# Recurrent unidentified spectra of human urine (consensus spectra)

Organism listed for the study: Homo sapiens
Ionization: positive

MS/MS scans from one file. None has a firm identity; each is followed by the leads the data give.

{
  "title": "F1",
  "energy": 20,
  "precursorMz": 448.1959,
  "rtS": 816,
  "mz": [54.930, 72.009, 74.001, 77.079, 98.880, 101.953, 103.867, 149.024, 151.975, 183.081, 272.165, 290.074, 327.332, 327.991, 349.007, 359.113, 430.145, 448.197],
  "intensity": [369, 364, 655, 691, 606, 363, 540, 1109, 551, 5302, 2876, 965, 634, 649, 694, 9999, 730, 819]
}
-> Tentative composition C23H30NO8+. This scan alone may not settle the call.
Ranked candidates for C23H29NO8 [M+H]+: CN1CCC23CCCCC2C1C(=O)c1ccc(OC2OC(C(=O)O)C(O)C(O)C2O)cc13, p=15%; CN1CCC23c4c5cccc4OC2C(OC2OC(C(=O)O)C(O)C(O)C2O)CCC3C1C5, p=3%; not listed, p=82%
Fragment ions: 149.024 C8H5O3+; 183.081 C13H11O+; 272.165 C17H22NO2+; 359.113 C19H19O7+ (loss of C4H11NO); 448.197 precursor

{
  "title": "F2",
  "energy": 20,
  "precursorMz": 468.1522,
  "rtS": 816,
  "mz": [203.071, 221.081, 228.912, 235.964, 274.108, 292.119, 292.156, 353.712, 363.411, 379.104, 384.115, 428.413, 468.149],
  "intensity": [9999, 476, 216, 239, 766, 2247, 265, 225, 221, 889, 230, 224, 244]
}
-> Tentative composition C21H26NO11+.
Fragment ions: 203.071 C12H11O3+; 221.081 C12H13O4+; 274.108 C15H16NO4+; 292.119 C15H18NO5+; 379.104 C18H19O9+ (loss of C3H7NO2); 468.149 precursor

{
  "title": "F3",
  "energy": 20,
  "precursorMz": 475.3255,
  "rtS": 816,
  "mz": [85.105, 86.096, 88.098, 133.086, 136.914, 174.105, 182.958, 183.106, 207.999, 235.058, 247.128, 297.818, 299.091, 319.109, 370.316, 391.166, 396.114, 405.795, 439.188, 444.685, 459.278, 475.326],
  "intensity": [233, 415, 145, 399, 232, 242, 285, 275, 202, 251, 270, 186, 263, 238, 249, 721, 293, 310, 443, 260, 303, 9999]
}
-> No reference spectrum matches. No confident formula. Fragments with one fitting formula: 133.086 C6H13O3+, 86.096 C5H12N+. Often a marker: 133.086 (polyethylene glycol unit), 86.096 (leucine or isoleucine immonium); isomers are possible.
